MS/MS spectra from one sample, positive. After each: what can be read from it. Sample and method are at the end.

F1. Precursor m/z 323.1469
81.0705	17	C6H9+
109.0652	21	C7H9O+
121.1014	5	C9H13+
203.1068	6	C13H15O2+
231.1016	5	C14H15O3+ (loss of CH9NaO3)
245.1175	7	C15H17O3+ (loss of H7NaO3)
245.1538	6
249.1106	8	C12H18NaO4+ (loss of C3H6O2)
263.1280	5	C15H19O4+ (loss of H5NaO2)
263.1644	5
291.1590	7
305.1748	6
305.2111	5
323.1469	100	precursor
Ion C15H24NaO6+, likely [M+Na]+ of C15H24O6; structure open. Confidence 0.85. RT 509 s.

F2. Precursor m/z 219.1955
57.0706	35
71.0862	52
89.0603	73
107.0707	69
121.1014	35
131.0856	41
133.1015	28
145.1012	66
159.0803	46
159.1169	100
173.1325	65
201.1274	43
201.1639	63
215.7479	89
Ion C12H27O3+, likely [M+H]+ of C12H26O3; structure open. RT 537 s.

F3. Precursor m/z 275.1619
119.0858	5	C9H11+
133.1015	4	C10H13+
147.1167	4	C11H15+
173.0963	4	C12H13O+
197.1325	5	C15H17+ (loss of H7NaO3)
201.0910	6
201.1274	6	C14H17O+ (loss of CH7NaO2)
215.1069	9
215.1431	9	C15H19O+ (loss of H5NaO2)
243.1019	4
243.1382	9
257.1537	5
257.1901	5
275.1623	100	precursor
Composition C15H24NaO3+; not identified further. This ion alone may not settle the call. Confidence 0.98. RT 554 s.

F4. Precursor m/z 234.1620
69.0706	7	C5H9+
81.0705	7	C6H9+
83.0862	18	C6H11+
97.0653	6	C6H9O+
97.1017	16	C7H13+
100.0762	8	C5H10NO+
107.0860	6	C8H11+
111.0809	6	C7H11O+
114.0917	6	C6H12NO+
121.1015	5	C9H13+
163.1483	20
181.1589	12
198.1854	15	C12H24NO+ (loss of HCl)
234.1620	100	precursor
Ion formula probably C12H25ClNO+. Confidence 0.79. RT 558 s.

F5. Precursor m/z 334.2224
69.0706	33	C5H9+
115.0757	39	C6H11O2+
129.0912	100	C7H13O2+
147.1169	17	C11H15+
161.0809	16	C7H13O4+
165.0913	16	C10H13O2+
175.1121	12	C12H15O+
193.1225	36
211.1326	15
221.1173	13	C13H17O3+
225.1486	23	C13H21O3+
285.1695	16	C15H25O5+ (loss of CH7NO)
293.1725	16
303.1801	63	C15H27O6+ (loss of CH5N)
Ion C16H32NO6+, likely [M+NH4]+ of C16H28O6; structure open. Confidence 0.75. RT 563 s.

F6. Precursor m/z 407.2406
81.0704	2	C6H9+
107.0857	3	C8H11+
109.1016	3	C8H13+
119.0857	2	C9H11+
133.1011	2	C10H13+
159.1167	2	C12H15+
216.1918	11
216.2052	5
255.1384	2
297.1852	2	C20H25O2+
357.2058	3
375.1788	2
375.2162	4	C20H32NaO5+ (loss of CH4O)
407.2402	100	precursor
Ion C21H36NaO6+, likely [M+Na]+ of C21H36O6; structure open. This ion alone may not settle the call. Confidence 0.91. RT 581 s.

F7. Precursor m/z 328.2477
57.0707	45	C4H9+
81.0705	45	C6H9+
83.0862	38	C6H11+
95.0860	43	C7H11+
107.0859	62	C8H11+
158.1179	100	C8H16NO2+
251.2018	38	C16H27O2+ (loss of C2H7NO2)
268.1421	38
278.1834	41
279.1951	46	C17H27O3+ (loss of CH7NO)
287.1624	58
301.6895	96
311.2218	41	C18H31O4+ (loss of NH3)
328.2485	87	precursor
Ion formula probably C18H34NO4+. Confidence 0.89. RT 584 s.

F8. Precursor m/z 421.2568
81.0704	6	C6H9+
95.0860	6	C7H11+
107.0858	7	C8H11+
109.1016	9	C8H13+
121.1015	6	C9H13+
129.0548	6	C6H9O3+
133.1013	6	C10H13+
147.1170	6	C11H15+
149.0962	6	C10H13O+
187.0756	6	C12H11O2+
301.7012	6
389.1953	6
403.2115	6
421.2561	100	precursor
Ion C22H38NaO6+, likely [M+Na]+ of C22H38O6; structure open. This ion alone may not settle the call. Confidence 0.87. RT 584 s.

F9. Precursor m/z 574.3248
57.0707	11	C4H9+
69.0708	5	C5H9+
71.0862	11	C5H11+
81.0707	10	C6H9+
83.0863	11	C6H11+
85.1018	11	C6H13+
95.0861	17	C7H11+
109.1019	8	C8H13+
220.9650	5
220.9809	13
221.0034	5
239.2369	30	C16H31O+
313.2735	100	C19H37O3+
331.2841	22	C19H39O4+
A weak lead: SQMG 16:0, C25H48O11S, [M+NH4]+. Confidence 0.56. RT 595 s.

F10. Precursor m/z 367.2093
81.0704	3	C6H9+
95.0861	3	C7H11+
107.0861	2	C8H11+
109.1015	3	C8H13+
119.0858	2	C9H11+
121.1014	4	C9H13+
133.1013	3	C10H13+
135.1169	4	C10H15+
216.1369	3
216.1503	6
289.2157	3
317.2109	10
335.2217	6
367.2090	100	precursor
Ion formula probably C18H32NaO6+. This ion alone may not settle the call. Confidence 0.88. RT 599 s.

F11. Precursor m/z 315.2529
55.0550	24	C4H7+
81.0705	23	C6H9+
83.0861	100	C6H11+
85.1018	24	C6H13+
95.0860	61	C7H11+
97.1016	27	C7H13+
113.0964	36	C7H13O+
115.1120	55	C7H15O+
123.0806	43	C8H11O+
125.0963	42	C8H13O+
155.1067	28	C9H15O2+
187.1329	36	C10H19O3+
203.1278	29	C10H19O4+
251.2005	64	C16H27O2+ (loss of C2H8O2)
Ion C18H35O4+, likely [M+H]+ of C18H34O4; structure open. Confidence 0.88. RT 627 s.

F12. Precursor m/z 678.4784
57.0707	16	C4H9+
71.0862	43	C5H11+
85.1018	26	C6H13+
87.0446	20	C4H7O2+
89.0603	100	C4H9O2+
121.0650	13	C8H9O+
130.0865	10
133.0860	76	C6H13O3+
165.0910	11	C10H13O2+
177.1122	24	C8H17O4+
247.2057	27	C17H27O+
291.2317	35	C19H31O2+
661.4518	19	C35H65O11+ (loss of NH3)
678.4781	16	precursor
[M+NH4]+ of C35H64O11; a weak lead is CCCCCCCCCc1ccc(OCCOCCOCCOCCOCCOCCOCCOCCOCCOCCO)cc1 or something close to it. Confidence 0.52. RT 628 s.
Structure candidates for C35H64O11 [M+NH4]+, most likely first: 0.17 CCCCCCCCCc1ccc(OCCOCCOCCOCCOCCOCCOCCOCCOCCOCCO)cc1; 0.14 CCCCCCC(C)(C)c1ccc(OCCOCCOCCOCCOCCOCCOCCOCCOCCOCCO)cc1; 0.06 CC(C)CC(C)CC(C)c1ccc(OCCOCCOCCOCCOCCOCCOCCOCCOCCOCCO)cc1; 0.63 something else

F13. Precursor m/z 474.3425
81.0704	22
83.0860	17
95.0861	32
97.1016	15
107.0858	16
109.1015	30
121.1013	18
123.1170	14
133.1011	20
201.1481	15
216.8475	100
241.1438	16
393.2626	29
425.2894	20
Low-mass fragments fit 133.1011 C10H13+, 123.1170 C9H15+, 121.1013 C9H13+, 109.1015 C8H13+, 107.0858 C8H11+, 97.1016 C7H13+, 95.0861 C7H11+, 83.0860 C6H11+, 81.0704 C6H9+. No formula scored well. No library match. RT 641 s.

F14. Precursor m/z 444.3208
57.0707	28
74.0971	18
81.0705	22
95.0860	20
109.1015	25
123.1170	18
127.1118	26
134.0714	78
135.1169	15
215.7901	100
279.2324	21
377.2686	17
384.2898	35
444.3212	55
Low-mass fragments fit 135.1169 C10H15+, 134.0714 C7H8N3+, 127.1118 C8H15O+, 123.1170 C9H15+, 109.1015 C8H13+, 95.0860 C7H11+, 81.0705 C6H9+, 74.0971 C4H12N+. No formula scored well. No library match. RT 659 s.

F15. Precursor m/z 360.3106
69.0706	59	C5H9+
95.0861	28	C7H11+
109.1017	11	C8H13+
111.1173	32	C8H15+
123.0806	18	C8H11O+
125.0964	21	C8H13O+
141.1276	15	C9H17O+
143.1430	38	C9H19O+
187.1330	27	C10H19O3+
203.1278	30	C10H19O4+
215.1602	100
279.2318	51	C18H31O2+ (loss of C2H11NO2)
301.6936	17
311.2584	39	C19H35O3+ (loss of CH7NO)
Ion C20H42NO4+, likely [M+NH4]+ of C20H38O4; structure open. Confidence 0.89. RT 662 s.

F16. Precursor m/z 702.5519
54.9425	3
60.0451	7	C2H6NO+
67.0550	3
81.0705	4	C6H9+
89.0603	4
95.0860	6	C7H11+
109.1016	3
228.2322	21	C14H30NO+
266.2842	19	C18H36N+
284.2946	32	C18H38NO+
302.3050	7
476.4831	6	C32H62NO+
494.4931	100	C32H64NO2+
512.5038	47	C32H66NO3+
Ion C39H76NO9+, likely [M+H]+ of C39H75NO9; structure open. Likely class: Sphingolipids. Confidence 0.85. RT 667 s.

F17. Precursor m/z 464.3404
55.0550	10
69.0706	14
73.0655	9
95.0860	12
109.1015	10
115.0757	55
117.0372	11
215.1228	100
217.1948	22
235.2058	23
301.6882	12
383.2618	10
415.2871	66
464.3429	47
Ion C24H50NO5S+, likely [M+NH4]+ of C24H46O5S; structure open. RT 690 s.

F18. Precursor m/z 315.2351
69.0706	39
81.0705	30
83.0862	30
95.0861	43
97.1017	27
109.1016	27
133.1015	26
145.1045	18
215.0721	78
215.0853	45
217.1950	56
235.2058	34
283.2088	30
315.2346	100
Neutral losses: CH4O to 283.2088. Low-mass fragments fit 109.1016 C8H13+, 97.1017 C7H13+, 95.0861 C7H11+, 83.0862 C6H11+, 81.0705 C6H9+. No formula scored well. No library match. RT 694 s.

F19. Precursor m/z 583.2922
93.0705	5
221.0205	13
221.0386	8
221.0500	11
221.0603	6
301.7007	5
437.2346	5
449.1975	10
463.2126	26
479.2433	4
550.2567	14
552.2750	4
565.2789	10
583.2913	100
Neutral losses: C6H10O4 to 437.2346. Low-mass fragments fit 93.0705 C7H9+. No formula scored well. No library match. RT 709 s.

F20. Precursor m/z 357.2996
69.0707	18	C5H9+
81.0705	30	C6H9+
95.0860	51	C7H11+
97.1016	18	C7H13+
109.1017	23	C8H13+
121.1014	22	C9H13+
123.1171	16	C9H15+
163.1481	15	C12H19+
216.0921	100
216.1055	37
247.2424	38	C18H31+
265.2528	48	C18H33O+ (loss of C3H8O3)
297.2791	25	C19H37O2+ (loss of C2H4O2)
301.6896	21
Composition C21H41O4+; not identified further. Likely class: Fatty Acyls. Confidence 1.00. RT 709 s.

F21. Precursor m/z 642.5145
57.0706	22	C4H9+
71.0862	26	C5H11+
74.0970	10
85.1017	23	C6H13+
89.0603	100	C4H9O2+
95.0860	9	C7H11+
100.1124	18
109.1015	10	C8H13+
133.0859	53	C6H13O3+
177.1123	21	C8H17O4+
301.6870	31
343.3219	14	C21H43O3+
415.2556	12	C18H39O10+
642.5206	10	precursor
[M+NH4]+ of C33H68O10; a weak lead is CCCCCCCCCCCCCCCOCCOCCOCCOCCOCCOCCOCCOCCOCCO or something close to it. Likely class: Organooxygen compounds. Confidence 0.55. RT 710 s.
Structure candidates for C33H68O10 [M+NH4]+, most likely first: 0.55 CCCCCCCCCCCCCCCOCCOCCOCCOCCOCCOCCOCCOCCOCCO; 0.45 something else

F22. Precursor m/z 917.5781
216.0924	54
465.2290	26
503.2443	100
521.2547	34
547.2334	28	C33H31N4O4+
552.2732	35	C30H38N3O7+
565.2442	81	C33H33N4O5+
579.2598	89	C34H35N4O5+
606.2481	28
607.2551	55	C35H35N4O6+
639.2807	65	C36H39N4O7+
799.5508	13
885.5518	70	C55H73N4O6+ (loss of CH4O)
917.5780	68	precursor
Ion formula probably C56H77N4O7+. Confidence 0.54. RT 716 s.
Structure candidates for C56H76N4O7 [M+H]+, most likely first: 0.27 C=Cc1c(C)c2cc3nc(c4c5nc(cc6[nH]c(cc1[nH]2)c(C)c6CC)C(C)=C5C(=O)OC4(OC)C(=O)OC)C(CCC(=O)OCC=C(C)CCCC(C)CCCC(C)CCCC(C)C)C3C; 0.04 C=Cc1c2[nH]c(c1C)C=C1N=C(C(=C(O)C(=O)OC)C3=NC(=CC4=NC(=C2)C(C)=C4CC)C(C)=C3C(=O)OC)C(CCC(=O)OCC=C(C)CCCC(C)CCCC(C)CCCC(C)C)C1C; 0.69 something else

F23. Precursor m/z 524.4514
57.0706	85	C4H9+
59.0498	72	C3H7O+
71.0862	94	C5H11+
85.1017	100	C6H13+
99.1172	24	C7H15+
100.1124	21
105.0703	20	C8H9+
109.1016	20	C8H13+
117.0912	45	C6H13O2+
204.1229	19	C9H18NO4+
215.2734	34
301.6845	40
301.7044	34
500.8580	18
Composition C28H62NO7+; not identified further. Likely class: Organooxygen compounds. A better scan would help confirm this. Confidence 0.97. RT 718 s.

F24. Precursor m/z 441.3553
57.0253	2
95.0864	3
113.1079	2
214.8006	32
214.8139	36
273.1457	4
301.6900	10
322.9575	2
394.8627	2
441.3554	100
Composition C24H50NaO5+; not identified further. This ion alone may not settle the call. RT 734 s.

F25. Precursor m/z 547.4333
100.1125	1
291.1929	26	C16H28NaO3+
301.6892	2
547.4342	100	precursor
Ion formula probably C32H60NaO5+. Confidence 0.64. RT 745 s.

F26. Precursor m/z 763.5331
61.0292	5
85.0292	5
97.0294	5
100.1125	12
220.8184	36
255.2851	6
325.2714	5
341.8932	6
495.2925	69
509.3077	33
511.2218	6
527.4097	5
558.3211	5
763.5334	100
Low-mass fragments fit 100.1125 C6H14N+. No formula scored well. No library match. RT 747 s.

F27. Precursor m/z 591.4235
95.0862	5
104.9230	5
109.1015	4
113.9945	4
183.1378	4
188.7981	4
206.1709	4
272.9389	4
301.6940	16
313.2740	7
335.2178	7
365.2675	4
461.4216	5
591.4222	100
Low-mass fragments fit 109.1015 C8H13+, 95.0862 C7H11+. No formula scored well. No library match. RT 759 s.

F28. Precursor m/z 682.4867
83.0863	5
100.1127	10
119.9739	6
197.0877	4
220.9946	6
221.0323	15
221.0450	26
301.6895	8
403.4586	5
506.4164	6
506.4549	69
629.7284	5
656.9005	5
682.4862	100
Neutral losses: C6H8O6 to 506.4549. Low-mass fragments fit 100.1127 C6H14N+. No formula scored well. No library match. RT 775 s.

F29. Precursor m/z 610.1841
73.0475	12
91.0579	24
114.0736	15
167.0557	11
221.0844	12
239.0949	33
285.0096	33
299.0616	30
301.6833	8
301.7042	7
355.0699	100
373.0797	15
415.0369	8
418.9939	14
Likely siloxane background ion. Confidence 0.95. RT 791 s.

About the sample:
Organism listed for the study: Synechococcus and Environmental
Mass spectrometer: Q-Exactive HF
Preparation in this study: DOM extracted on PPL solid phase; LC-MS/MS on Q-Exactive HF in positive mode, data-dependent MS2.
Method: Q-Exactive HF, positive mode, MS2
Study: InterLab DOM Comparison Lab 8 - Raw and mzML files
